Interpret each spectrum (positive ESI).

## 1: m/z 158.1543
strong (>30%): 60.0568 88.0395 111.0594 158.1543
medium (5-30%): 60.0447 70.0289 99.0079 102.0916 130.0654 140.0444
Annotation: C9H20NO+; most likely C9H19NO as [M+H]+. No structure assigned. Much of the strong signal is not assigned to this ion. The spectrum may be mixed. Elutes at 411 s. CE 40.

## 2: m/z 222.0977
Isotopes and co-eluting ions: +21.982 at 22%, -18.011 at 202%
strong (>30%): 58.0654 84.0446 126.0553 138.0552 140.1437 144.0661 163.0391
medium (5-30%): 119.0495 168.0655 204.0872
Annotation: [M+H]+ of C8H15NO6; a weak lead is N-acetylglucosamine, CC(=O)NC1C(O)OC(CO)C(O)C1O or something close to it. Class: Organooxygen compounds. Estimated probability 0.51. Elutes at 411 s. CE 40.
Chance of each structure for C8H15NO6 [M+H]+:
- N-acetylglucosamine, CC(=O)NC1C(O)OC(CO)C(O)C1O 18%
- N-Acetyl-D-Mannosamine, CC(=O)NC(C=O)C(O)C(O)C(O)CO 11%
- other 71%
Peak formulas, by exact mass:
- 58.0654 = C3H8N+
- 84.0446 = C4H6NO+
- 126.0553 = C6H8NO2+ (loss of C2H8O4)
- 138.0552 = C7H8NO2+ (loss of CH8O4)
- 144.0661 = C6H10NO3+ (loss of C2H6O3)
- 168.0655 = C8H10NO3+ (loss of 3 H2O)
- 204.0872 = C8H14NO5+ (loss of H2O)

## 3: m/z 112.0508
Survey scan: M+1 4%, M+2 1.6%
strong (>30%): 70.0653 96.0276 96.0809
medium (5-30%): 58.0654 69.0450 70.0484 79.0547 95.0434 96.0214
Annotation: C4H6N3O+; most likely C4H5N3O as [M+H]+. No structure assigned. Much of the strong signal is not assigned to this ion. Elutes at 411 s. CE 40.

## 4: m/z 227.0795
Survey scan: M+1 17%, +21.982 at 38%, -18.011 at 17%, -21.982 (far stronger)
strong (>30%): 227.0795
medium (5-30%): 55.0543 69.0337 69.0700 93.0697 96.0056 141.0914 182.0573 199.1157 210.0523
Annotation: C11H12N2NaO2+; most likely C11H12N2O2 as [M+Na]+. No structure assigned. Estimated probability 0.85. Elutes at 411 s. CE 40.
Chance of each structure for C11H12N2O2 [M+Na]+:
- Tryptophan, NC(Cc1c[nH]c2ccccc12)C(=O)O 39%
- other 61%
Peak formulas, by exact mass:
- 55.0543 = C4H7+
- 69.0337 = C4H5O+
- 69.0700 = C5H9+
- 93.0697 = C7H9+
- 96.0056 = C2H3NNaO2+
- 182.0573 = C10H9NNaO+ (loss of CH3NO)
- 210.0523 = C11H9NNaO2+ (loss of NH3)
- 227.0795 = C11H12N2NaO2+ (precursor)

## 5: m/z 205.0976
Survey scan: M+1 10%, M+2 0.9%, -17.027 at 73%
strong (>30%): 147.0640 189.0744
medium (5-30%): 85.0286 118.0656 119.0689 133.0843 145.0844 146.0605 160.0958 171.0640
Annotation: The ion is C11H13N2O2+. Much of the strong signal is not assigned to this ion. Elutes at 412 s. CE 40.

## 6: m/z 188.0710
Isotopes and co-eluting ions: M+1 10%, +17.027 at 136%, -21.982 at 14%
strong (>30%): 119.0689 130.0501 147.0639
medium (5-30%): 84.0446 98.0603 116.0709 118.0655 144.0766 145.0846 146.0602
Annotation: The ion is C11H10NO2+. Possibly formed in the source. Much of the strong signal is not assigned to this ion. Elutes at 412 s. CE 40.

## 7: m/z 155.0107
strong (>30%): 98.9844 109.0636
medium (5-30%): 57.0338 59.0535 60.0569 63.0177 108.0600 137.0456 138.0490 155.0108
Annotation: Ion formula probably C3H8O5P+. A better scan would help confirm this. Estimated probability 0.84. The spectrum may be mixed. Elutes at 412 s. CE 40.
Peak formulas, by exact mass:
- 57.0338 = C3H5O+ (loss of H3PO4)
- 98.9844 = H4O4P+ (loss of C3H4O)
- 155.0108 = C3H8O5P+ (precursor)

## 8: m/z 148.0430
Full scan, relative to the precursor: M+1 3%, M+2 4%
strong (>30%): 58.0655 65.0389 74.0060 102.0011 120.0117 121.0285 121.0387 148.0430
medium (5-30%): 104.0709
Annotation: Ion formula probably C5H10NO2S+. Another ion of the same compound would help confirm this. Estimated probability 0.79. Elutes at 413 s. CE 40.
Peak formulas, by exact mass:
- 58.0655 = C3H8N+ (loss of C2H2O2S)
- 65.0389 = C5H5+ (loss of H5NO2S)
- 74.0060 = C2H4NS+ (loss of C3H6O2)
- 102.0011 = C3H4NOS+ (loss of C2H6O)
- 104.0709 = C4H10NO2+ (loss of CS)
- 120.0117 = C3H6NO2S+ (loss of C2H4)
- 148.0430 = C5H10NO2S+ (precursor)

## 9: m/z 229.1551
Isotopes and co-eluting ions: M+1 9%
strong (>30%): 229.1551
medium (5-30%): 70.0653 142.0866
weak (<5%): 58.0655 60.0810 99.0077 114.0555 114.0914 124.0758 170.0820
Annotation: [M]+ of C11H21N2O3; best candidate, uncertain: Tmap, CC(C(=O)N1CCCC1C(=O)[O-])[N+](C)(C)C. Estimated probability 0.70. Elutes at 413 s. CE 40.
Chance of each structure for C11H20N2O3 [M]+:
- Tmap, CC(C(=O)N1CCCC1C(=O)[O-])[N+](C)(C)C 70%
- other 30%
Peak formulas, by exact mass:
- 58.0655 = C3H8N+
- 60.0810 = C3H10N+
- 70.0653 = C4H8N+
- 99.0077 = C4H3O3+
- 114.0555 = C5H8NO2+
- 124.0758 = C7H10NO+
- 142.0866 = C7H12NO2+ (loss of C4H9NO)
- 170.0820 = C8H12NO3+ (loss of C3H9N)
- 229.1551 = C11H21N2O3+ (precursor)

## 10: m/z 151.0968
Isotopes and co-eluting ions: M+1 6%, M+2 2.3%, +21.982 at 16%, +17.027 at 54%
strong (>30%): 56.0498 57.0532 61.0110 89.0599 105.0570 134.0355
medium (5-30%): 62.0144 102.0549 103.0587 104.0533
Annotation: [M+H]+ of C6H14O4; best candidate, uncertain: Triethylene glycol, OCCOCCOCCO. Much of the strong signal is not assigned to this ion. Elutes at 413 s. CE 40.

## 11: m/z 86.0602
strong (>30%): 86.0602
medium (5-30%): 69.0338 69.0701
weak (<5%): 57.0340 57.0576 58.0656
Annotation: C4H8NO+; most likely C4H7NO as [M+H]+. No structure assigned. Estimated probability 0.94. The spectrum may be mixed. Elutes at 414 s. CE 40.
Chance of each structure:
- 2-Pyrrolidinone, OC1=NCCC1 as [M+H]+ 12%
- gamma-Aminobutyric acid, NCCCC(=O)O as [M+H-H2O]+ 4%
- other 84%
Peak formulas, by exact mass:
- 57.0340 = C3H5O+ (loss of CH3N)
- 58.0656 = C3H8N+ (loss of CO)
- 69.0338 = C4H5O+ (loss of NH3)
- 86.0602 = C4H8NO+ (precursor)

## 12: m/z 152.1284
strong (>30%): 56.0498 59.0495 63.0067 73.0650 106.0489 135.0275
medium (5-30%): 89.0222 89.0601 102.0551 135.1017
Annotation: The ion is C6H18NO3+. The spectrum may be mixed. Elutes at 414 s. CE 40.

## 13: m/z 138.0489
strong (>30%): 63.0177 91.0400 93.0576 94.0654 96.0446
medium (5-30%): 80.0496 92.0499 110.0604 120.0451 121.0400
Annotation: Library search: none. No formula scored well. Precursor loses C2H5NO2 to 63.0177. The spectrum may be mixed. Elutes at 414 s. CE 40.

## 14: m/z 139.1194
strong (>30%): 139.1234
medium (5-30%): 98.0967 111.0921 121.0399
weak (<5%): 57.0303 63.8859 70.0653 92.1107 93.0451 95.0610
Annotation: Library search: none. No formula scored well. The spectrum may be mixed. Elutes at 414 s. CE 40.

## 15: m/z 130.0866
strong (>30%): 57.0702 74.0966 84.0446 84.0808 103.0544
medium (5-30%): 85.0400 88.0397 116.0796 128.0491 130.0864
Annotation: C6H12NO2+; most likely C6H11NO2 as [M+H]+. No structure assigned. Estimated probability 0.89. The spectrum may be mixed. Elutes at 415 s. CE 40.
Chance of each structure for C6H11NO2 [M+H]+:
- Pipecolic acid, O=C(O)C1CCCCN1 20%
- cycloleucine, NC1(C(=O)O)CCCC1 4%
- 2-imino-3-methylpentanoic acid, CCC(C)C(=N)C(=O)O 4%
- N-(2-methylpropyl)-2-oxoacetamide, CC(C)CNC(=O)C=O 3%
- other 69%
Peak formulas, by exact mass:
- 57.0702 = C4H9+ (loss of C2H3NO2)
- 74.0966 = C4H12N+ (loss of C2O2)
- 84.0446 = C4H6NO+ (loss of C2H6O)
- 84.0808 = C5H10N+ (loss of CH2O2)
- 88.0397 = C3H6NO2+ (loss of C3H6)
- 130.0864 = C6H12NO2+ (precursor)

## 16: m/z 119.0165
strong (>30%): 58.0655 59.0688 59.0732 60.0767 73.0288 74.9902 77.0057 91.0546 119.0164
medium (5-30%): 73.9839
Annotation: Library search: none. No formula scored well. Precursor loses C2H2O to 77.0057. Low-mass fragments fit 73.0288 C3H5O2+. The spectrum may be mixed. Elutes at 415 s. CE 40.

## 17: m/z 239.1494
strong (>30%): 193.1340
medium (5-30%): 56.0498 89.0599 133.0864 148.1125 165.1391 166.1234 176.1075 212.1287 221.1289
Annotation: Ion formula probably C10H23O6+. A better scan would help confirm this. Much of the strong signal is not assigned to this ion. The spectrum may be mixed. Elutes at 415 s. CE 40.

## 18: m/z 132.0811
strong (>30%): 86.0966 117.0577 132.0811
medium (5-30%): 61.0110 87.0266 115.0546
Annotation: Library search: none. No formula scored well. Low-mass fragments fit 115.0546 C9H7+. The spectrum may be mixed. Elutes at 415 s. CE 40.

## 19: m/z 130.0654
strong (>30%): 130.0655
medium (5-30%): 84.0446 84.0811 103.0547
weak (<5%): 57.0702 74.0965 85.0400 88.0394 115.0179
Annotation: Ion formula probably C9H8N+. Possibly formed in the source. The spectrum may be mixed. Elutes at 415 s. CE 40.

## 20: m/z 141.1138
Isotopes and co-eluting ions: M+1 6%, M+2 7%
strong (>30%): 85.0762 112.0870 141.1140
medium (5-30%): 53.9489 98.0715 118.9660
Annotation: [M+H]+ of C6H12N4; probably Methenamine, C1N2CN3CN1CN(C2)C3 or a near isomer. Estimated probability 0.80. Elutes at 416 s. CE 40.
Chance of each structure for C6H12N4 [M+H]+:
- Methenamine, C1N2CN3CN1CN(C2)C3 20%
- other 80%
Peak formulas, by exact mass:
- 85.0762 = C4H9N2+ (loss of C2H4N2)
- 98.0715 = C4H8N3+ (loss of C2H5N)
- 112.0870 = C5H10N3+ (loss of CH3N)
- 141.1140 = C6H13N4+ (precursor)

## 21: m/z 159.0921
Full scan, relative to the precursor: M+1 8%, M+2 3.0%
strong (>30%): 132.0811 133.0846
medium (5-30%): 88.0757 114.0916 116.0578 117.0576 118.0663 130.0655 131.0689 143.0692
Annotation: C10H11N2+; most likely C10H10N2 as [M+H]+. No structure assigned. Much of the strong signal is not assigned to this ion. Elutes at 416 s. CE 40.

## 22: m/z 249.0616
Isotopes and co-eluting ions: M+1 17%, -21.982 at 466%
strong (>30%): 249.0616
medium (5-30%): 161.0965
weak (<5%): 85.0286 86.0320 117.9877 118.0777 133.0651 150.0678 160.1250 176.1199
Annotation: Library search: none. No formula scored well. Low-mass fragments fit 85.0286 C4H5O2+. Elutes at 416 s. CE 40.

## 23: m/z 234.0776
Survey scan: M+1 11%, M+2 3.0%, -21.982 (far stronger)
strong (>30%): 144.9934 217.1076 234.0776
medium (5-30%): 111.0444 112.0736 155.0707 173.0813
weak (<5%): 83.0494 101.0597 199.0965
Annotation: C7H17NNaO4S+; most likely C7H17NO4S as [M+Na]+. No structure assigned. Class: Organic sulfonic acids and derivatives. Estimated probability 0.76. Elutes at 417 s. CE 40.
Chance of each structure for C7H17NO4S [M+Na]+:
- C[N+](C)(CCO)CCCS(=O)(=O)[O-] 35%
- other 65%
Peak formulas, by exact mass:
- 111.0444 = C6H7O2+
- 112.0736 = C4H11NNaO+
- 144.9934 = C3H6NaO3S+ (loss of C4H11NO)
- 234.0776 = C7H17NNaO4S+ (precursor)

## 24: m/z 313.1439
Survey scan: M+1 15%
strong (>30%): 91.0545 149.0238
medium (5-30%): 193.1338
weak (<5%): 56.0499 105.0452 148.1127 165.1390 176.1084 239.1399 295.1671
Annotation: [M+H]+ of C19H20O4; probably Benzyl butyl phthalate, CCCCOC(=O)c1ccccc1C(=O)OCc1ccccc1 or a near isomer. Class: Benzene and substituted derivatives. Estimated probability 0.85. Elutes at 417 s. CE 40.
Chance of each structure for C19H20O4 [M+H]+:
- Benzyl butyl phthalate, CCCCOC(=O)c1ccccc1C(=O)OCc1ccccc1 85%
- other 15%
Peak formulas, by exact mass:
- 91.0545 = C7H7+
- 149.0238 = C8H5O3+

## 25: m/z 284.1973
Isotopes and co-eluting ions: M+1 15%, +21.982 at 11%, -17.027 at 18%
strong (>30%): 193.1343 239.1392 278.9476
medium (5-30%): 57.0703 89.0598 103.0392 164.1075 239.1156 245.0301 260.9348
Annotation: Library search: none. No formula scored well. Precursor loses C2H7N to 239.1392, C3H9NO2 to 193.1343. Low-mass fragments fit 164.1075 C10H14NO+, 103.0392 C4H7O3+, 89.0598 C4H9O2+, 57.0703 C4H9+. Elutes at 417 s. CE 40.

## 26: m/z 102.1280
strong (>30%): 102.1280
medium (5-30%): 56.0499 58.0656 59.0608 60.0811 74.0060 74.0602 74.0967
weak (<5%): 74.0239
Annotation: Ion formula probably C6H16N+. The spectrum may be mixed. Elutes at 417 s. CE 40.

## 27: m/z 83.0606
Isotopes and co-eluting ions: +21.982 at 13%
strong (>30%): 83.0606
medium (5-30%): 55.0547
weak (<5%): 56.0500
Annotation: C4H7N2+; most likely C4H6N2 as [M+H]+. No structure assigned. Elutes at 417 s. CE 40.

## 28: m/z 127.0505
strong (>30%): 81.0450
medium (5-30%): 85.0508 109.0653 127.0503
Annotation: C5H7N2O2+; most likely C5H6N2O2 as [M+H]+. No structure assigned. Estimated probability 0.82. The spectrum may be mixed. Elutes at 417 s. CE 40.
Chance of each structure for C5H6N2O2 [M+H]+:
- 4-imidazoleacetic acid, O=C(O)Cc1cnc[nH]1 30%
- 1-Imidazoleacetic acid, O=C(O)Cn1ccnc1 12%
- other 58%
Peak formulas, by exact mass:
- 81.0450 = C4H5N2+ (loss of CH2O2)
- 127.0503 = C5H7N2O2+ (precursor)

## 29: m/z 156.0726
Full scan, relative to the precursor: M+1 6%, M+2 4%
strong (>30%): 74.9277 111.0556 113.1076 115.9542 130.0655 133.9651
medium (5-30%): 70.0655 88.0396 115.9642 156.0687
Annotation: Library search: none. No formula scored well. Elutes at 417 s. CE 40.

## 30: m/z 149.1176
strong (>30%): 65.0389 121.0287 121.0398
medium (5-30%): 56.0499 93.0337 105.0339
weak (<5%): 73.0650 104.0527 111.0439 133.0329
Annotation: Ion formula probably C7H17O3+. The spectrum may be mixed. Elutes at 418 s. CE 40.

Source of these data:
Acquired on: Thermo Q Exactive HF-X Orbitrap
Preparation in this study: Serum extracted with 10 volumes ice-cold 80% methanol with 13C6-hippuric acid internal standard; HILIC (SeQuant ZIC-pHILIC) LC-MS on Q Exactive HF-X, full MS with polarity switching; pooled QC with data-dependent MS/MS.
Run type: pooled QC
Method: positive ion data-dependent MS/MS
Sample: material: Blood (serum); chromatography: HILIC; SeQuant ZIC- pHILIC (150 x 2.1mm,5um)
Dataset: Aromatic Microbial Metabolite Hippuric Acid Potentiates Pro-Inflammatory Responses in Macrophages through TLR-MyD88 Signaling and Lipid Remodeling - Non-targeted metabolomics of C57BL/6 mice infected with Escherichia coli
Accession: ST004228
